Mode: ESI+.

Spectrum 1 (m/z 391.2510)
{"ions": [[71.086, 913, "C5H11+"], [73.029, 2807, "C3H5O2+"], [77.006, 798, "C2H5OS+"], [83.086, 117], [85.101, 699, "C6H13+"], [95.086, 116], [97.101, 208], [101.060, 854, "C5H9O2+"], [105.000, 9999, "C3H5O2S+"], [111.116, 154], [123.011, 398], [133.032, 3850, "C5H9O2S+"], [149.023, 469], [151.042, 558, "C5H11O3S+"], [205.053, 465, "C8H13O4S+"], [345.206, 187], [391.246, 245]]}
Assignment: Ion C20H39O5S+, likely [M+H]+ of C20H38O5S; structure open. Class: Carboxylic acids and derivatives. Estimated probability 0.82. RT = 13.5 min

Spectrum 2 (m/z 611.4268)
{"ions": [[81.070, 1376, "C6H9+"], [83.085, 329, "C6H11+"], [93.070, 408, "C7H9+"], [95.086, 478, "C7H11+"], [97.065, 284, "C6H9O+"], [97.101, 321, "C7H13+"], [107.086, 525, "C8H11+"], [119.086, 335, "C9H11+"], [121.101, 482, "C9H13+"], [133.101, 413, "C10H13+"], [143.164, 332], [277.216, 1162, "C18H29O2+"], [317.208, 1493, "C18H30NaO3+"], [380.973, 359], [389.930, 325], [491.219, 355], [611.428, 9999, "precursor"]]}
Assignment: Tentatively the lipid FA 18:3;O (C18H30O3, [2M+Na]+). Another ion of the same compound would help confirm this. Estimated probability 0.51. RT = 14.9 min

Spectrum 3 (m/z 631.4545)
{"ions": [[81.070, 772, "C6H9+"], [91.054, 456, "C7H7+"], [93.070, 752, "C7H9+"], [95.086, 813, "C7H11+"], [105.070, 663, "C8H9+"], [107.086, 519, "C8H11+"], [109.101, 523, "C8H13+"], [119.086, 558, "C9H11+"], [121.101, 748, "C9H13+"], [123.080, 389, "C8H11O+"], [133.101, 522, "C10H13+"], [163.111, 460, "C11H15O+"], [221.154, 629, "C14H21O2+"], [319.224, 1907, "C18H32NaO3+"], [335.219, 2590, "C18H32NaO4+"], [353.230, 698, "C18H34NaO5+"], [613.434, 439], [631.454, 9999, "precursor"]]}
Assignment: Ion C36H64NaO7+, likely [M+Na]+ of C36H64O7; structure open. Estimated probability 0.89. RT = 13.9 min

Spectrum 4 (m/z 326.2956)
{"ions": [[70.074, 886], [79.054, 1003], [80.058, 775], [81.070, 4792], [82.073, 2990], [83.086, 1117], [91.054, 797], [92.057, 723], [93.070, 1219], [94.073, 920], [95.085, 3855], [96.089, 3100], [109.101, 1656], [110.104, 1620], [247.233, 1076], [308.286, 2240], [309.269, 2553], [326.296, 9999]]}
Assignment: Losses from the precursor: NH3 to 309.269, H2O to 308.286. Small ions: 109.101 C8H13+, 95.085 C7H11+, 93.070 C7H9+, 91.054 C7H7+, 83.086 C6H11+, 81.070 C6H9+, 79.054 C6H7+. No formula scored well. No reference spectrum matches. RT = 13.2 min

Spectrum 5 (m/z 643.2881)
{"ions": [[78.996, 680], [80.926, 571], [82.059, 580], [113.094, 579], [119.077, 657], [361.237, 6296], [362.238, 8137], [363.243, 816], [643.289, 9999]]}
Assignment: Ion formula probably C37H40N4NaO5+. Another ion of the same compound would help confirm this. RT = 15.2 min

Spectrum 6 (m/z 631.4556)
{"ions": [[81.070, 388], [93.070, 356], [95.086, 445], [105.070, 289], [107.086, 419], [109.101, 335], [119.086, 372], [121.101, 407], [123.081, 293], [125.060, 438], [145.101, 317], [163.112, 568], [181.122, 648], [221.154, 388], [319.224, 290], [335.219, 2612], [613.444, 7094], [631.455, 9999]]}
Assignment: Losses from the precursor: H2O to 613.444. Small ions: 163.112 C11H15O+, 125.060 C7H9O2+, 121.101 C9H13+, 119.086 C9H11+, 107.086 C8H11+, 95.086 C7H11+, 93.070 C7H9+, 81.070 C6H9+. Tentative formulas, best first: C36H64NaO7+ (score 0.17, explains 97%). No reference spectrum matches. RT = 13.5 min

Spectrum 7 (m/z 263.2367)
{"ions": [[79.054, 1682, "C6H7+"], [81.070, 7480, "C6H9+"], [91.054, 1742, "C7H7+"], [93.070, 3125, "C7H9+"], [95.086, 6952, "C7H11+"], [105.070, 1902, "C8H9+"], [107.086, 2215, "C8H11+"], [109.101, 4248, "C8H13+"], [119.086, 2206, "C9H11+"], [121.101, 2810, "C9H13+"], [123.117, 2323, "C9H15+"], [133.101, 2573, "C10H13+"], [135.117, 1817, "C10H15+"], [147.117, 2126, "C11H15+"], [149.133, 1535, "C11H17+"], [161.133, 1758, "C12H17+"], [245.226, 5615, "C18H29+ (H2O lost)"], [263.237, 9999, "precursor"]]}
Assignment: The ion is C18H31O+. Class: Fatty Acyls. Estimated probability 1.00. RT = 14.1 min

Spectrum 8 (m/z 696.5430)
{"ions": [[79.054, 2276, "C6H7+"], [81.070, 2946, "C6H9+"], [91.054, 1827, "C7H7+"], [93.070, 2676, "C7H9+"], [95.086, 2619, "C7H11+"], [97.101, 1489, "C7H13+"], [105.070, 2196, "C8H9+"], [107.086, 2308, "C8H11+"], [109.101, 2217, "C8H13+"], [119.086, 1545, "C9H11+"], [121.101, 1983, "C9H13+"], [125.096, 1559, "C8H13O+"], [147.117, 1372, "C11H15+"], [262.253, 9999, "C18H32N+"], [275.200, 2617, "C18H27O2+"], [277.216, 3879, "C18H29O2+"], [323.258, 1509, "C20H35O3+"], [516.480, 2220]]}
Assignment: Ion formula probably C40H74NO8+. A better scan would help confirm this. Estimated probability 0.75. RT = 14.3 min

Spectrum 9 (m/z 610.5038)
{"ions": [[71.086, 2376, "C5H11+"], [79.054, 3481, "C6H7+"], [81.070, 6157, "C6H9+"], [91.054, 1383, "C7H7+"], [93.070, 4804, "C7H9+"], [95.049, 1129, "C6H7O+"], [95.085, 6450, "C7H11+"], [97.101, 1933, "C7H13+"], [105.070, 2519, "C8H9+"], [107.085, 2281, "C8H11+"], [109.101, 3762, "C8H13+"], [119.086, 2499, "C9H11+"], [121.101, 2905, "C9H13+"], [133.101, 1354, "C10H13+"], [151.111, 2259, "C10H15O+"], [161.133, 2832, "C12H17+"], [277.216, 9999, "C18H29O2+"], [295.226, 7001, "C18H31O3+"]]}
Assignment: Ion C36H68NO6+, likely [M+NH4]+ of C36H64O6; structure open. Estimated probability 0.74. RT = 15.1 min

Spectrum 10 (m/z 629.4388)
{"ions": [[79.054, 126, "C6H7+"], [81.070, 222, "C6H9+"], [93.070, 137, "C7H9+"], [95.086, 201, "C7H11+"], [105.070, 128, "C8H9+"], [107.086, 150, "C8H11+"], [109.101, 187, "C8H13+"], [119.085, 178, "C9H11+"], [121.101, 125, "C9H13+"], [133.101, 97], [135.117, 103], [145.101, 113], [317.208, 2893, "C18H30NaO3+"], [333.203, 149, "C18H30NaO4+"], [335.219, 1101, "C18H32NaO4+"], [351.214, 1098, "C18H32NaO5+"], [611.427, 347, "C36H60NaO6+ (H2O lost)"], [629.439, 9999, "precursor"]]}
Assignment: Ion C36H62NaO7+, likely [M+Na]+ of C36H62O7; structure open. Estimated probability 0.74. RT = 13.6 min

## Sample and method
Sample origin: Solanum lycopersicum
MS platform: Q Exactive
Extract: methanol-water (1:1)
Method: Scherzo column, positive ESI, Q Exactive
Time: 1 days post planting
Material: Seedling
Dataset: Tomato Endophyte Positive Mode
